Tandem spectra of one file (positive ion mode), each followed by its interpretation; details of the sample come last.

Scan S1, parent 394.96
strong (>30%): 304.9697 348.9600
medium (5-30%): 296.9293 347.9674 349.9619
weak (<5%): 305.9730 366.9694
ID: Reads as inorganic or metal-containing ion. Confidence 0.80. Eluted at 902 s.

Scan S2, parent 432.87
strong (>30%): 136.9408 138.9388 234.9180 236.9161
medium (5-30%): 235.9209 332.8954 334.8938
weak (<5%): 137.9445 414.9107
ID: Reads as inorganic or metal-containing ion. Confidence 0.80. Eluted at 902 s.

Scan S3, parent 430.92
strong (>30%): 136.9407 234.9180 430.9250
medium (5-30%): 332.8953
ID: Reads as inorganic or metal-containing ion. Confidence 0.80. Eluted at 903 s.

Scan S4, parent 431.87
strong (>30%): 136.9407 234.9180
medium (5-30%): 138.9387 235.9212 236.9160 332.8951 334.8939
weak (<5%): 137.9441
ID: Reads as inorganic or metal-containing ion. Confidence 0.80. Eluted at 906 s.

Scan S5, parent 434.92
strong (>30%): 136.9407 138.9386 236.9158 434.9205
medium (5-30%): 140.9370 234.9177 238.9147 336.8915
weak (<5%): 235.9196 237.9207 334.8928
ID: Reads as inorganic or metal-containing ion. Confidence 0.80. Eluted at 906 s.

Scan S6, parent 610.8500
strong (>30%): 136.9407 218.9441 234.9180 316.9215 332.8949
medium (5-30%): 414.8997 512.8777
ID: Reads as inorganic or metal-containing ion. Confidence 0.80. Eluted at 909 s.

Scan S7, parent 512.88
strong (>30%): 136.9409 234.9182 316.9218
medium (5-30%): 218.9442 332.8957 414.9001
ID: Reads as inorganic or metal-containing ion. Confidence 0.80. Eluted at 922 s.

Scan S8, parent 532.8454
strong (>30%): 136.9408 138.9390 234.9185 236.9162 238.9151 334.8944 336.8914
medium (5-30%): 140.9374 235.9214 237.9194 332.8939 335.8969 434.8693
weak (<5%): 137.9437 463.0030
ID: Reads as inorganic or metal-containing ion. Confidence 0.80. Eluted at 947 s.

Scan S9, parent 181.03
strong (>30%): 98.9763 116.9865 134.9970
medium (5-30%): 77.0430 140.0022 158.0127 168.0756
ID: Reads as calcium adduct ion (CaC9H10Na+). Confidence 0.95. Eluted at 956 s.

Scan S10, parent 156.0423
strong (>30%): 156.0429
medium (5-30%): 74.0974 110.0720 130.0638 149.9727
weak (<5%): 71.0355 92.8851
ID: Unassigned. Eluted at 972 s.

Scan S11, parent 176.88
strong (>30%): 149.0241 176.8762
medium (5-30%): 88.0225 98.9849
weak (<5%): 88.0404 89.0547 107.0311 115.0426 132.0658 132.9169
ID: No confident match or formula. Eluted at 982 s.

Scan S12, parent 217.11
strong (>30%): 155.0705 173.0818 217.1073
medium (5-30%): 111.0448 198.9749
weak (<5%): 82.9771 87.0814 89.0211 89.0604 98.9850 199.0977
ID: By mass alone: 173.0818 C8H13O4+, 87.0814 C5H11O+. Eluted at 989 s.

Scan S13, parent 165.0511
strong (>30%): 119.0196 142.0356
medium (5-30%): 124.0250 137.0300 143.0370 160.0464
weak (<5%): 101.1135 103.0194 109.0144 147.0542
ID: Reads as magnesium adduct ion (MgC6H9N2O2+). Confidence 0.94. Eluted at 991 s.

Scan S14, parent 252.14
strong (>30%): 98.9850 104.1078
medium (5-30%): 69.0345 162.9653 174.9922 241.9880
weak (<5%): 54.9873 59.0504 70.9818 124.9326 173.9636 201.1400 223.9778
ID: By mass alone: 104.1078 C5H14NO+, 69.0345 C4H5O+. Often a marker: 104.1078 (choline); isomers are possible. Eluted at 993 s.

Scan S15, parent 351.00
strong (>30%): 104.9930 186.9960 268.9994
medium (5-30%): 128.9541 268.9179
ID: Reads as salt cluster ion (C8H12O8Na5+). Confidence 0.88. Eluted at 999 s.

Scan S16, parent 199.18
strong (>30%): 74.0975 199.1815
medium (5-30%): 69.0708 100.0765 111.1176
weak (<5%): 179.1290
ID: By mass alone: 111.1176 C8H15+, 100.0765 C5H10NO+, 69.0708 C5H9+. Eluted at 1014 s.

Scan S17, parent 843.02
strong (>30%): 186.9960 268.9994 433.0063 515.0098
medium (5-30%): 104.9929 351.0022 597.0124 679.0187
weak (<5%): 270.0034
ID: Reads as salt cluster ion (C20H30O20Na11+). Confidence 0.83. Eluted at 1017 s.

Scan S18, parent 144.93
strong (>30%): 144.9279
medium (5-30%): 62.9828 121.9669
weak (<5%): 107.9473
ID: Reads as inorganic or metal-containing ion. This scan alone may not settle the call. Confidence 0.78. Eluted at 1040 s.

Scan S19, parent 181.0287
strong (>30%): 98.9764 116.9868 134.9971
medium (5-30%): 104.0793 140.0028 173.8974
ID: Reads as calcium adduct ion (CaC6H9N2O2+). Confidence 0.89. Eluted at 1046 s.

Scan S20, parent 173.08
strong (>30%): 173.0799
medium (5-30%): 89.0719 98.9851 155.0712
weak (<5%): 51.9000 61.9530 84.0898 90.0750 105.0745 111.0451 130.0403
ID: By mass alone: 155.0712 C8H11O3+, 111.0451 C6H7O2+. Eluted at 1049 s.

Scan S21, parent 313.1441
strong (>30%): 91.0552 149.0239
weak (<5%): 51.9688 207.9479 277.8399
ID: By mass alone: 91.0552 C7H7+. Often a marker: 91.0552 (benzyl or tropylium); isomers are possible. Eluted at 1053 s.

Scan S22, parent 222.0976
strong (>30%): 176.0923 222.0981
medium (5-30%): 158.0822 186.0772
weak (<5%): 51.0247 86.0465 98.9767 120.0669 134.9970 149.0602 151.1244 158.0129
ID: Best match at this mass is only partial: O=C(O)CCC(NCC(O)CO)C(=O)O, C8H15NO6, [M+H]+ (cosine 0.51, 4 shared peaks). By mass alone: 158.0822 C7H12NO3+. Eluted at 1057 s.

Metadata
Species: Rhodospirillales_bacterium
MS platform: Q Exactive
Preparation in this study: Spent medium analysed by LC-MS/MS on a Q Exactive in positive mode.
Method: Q Exactive, positive mode, LC-MS/MS
Treatment: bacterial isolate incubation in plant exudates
Strain: URHD0017
Material: spent medium
Dataset: Avena isolates exudates uptake
Keywords: Avena, isolates, exudates, uptake
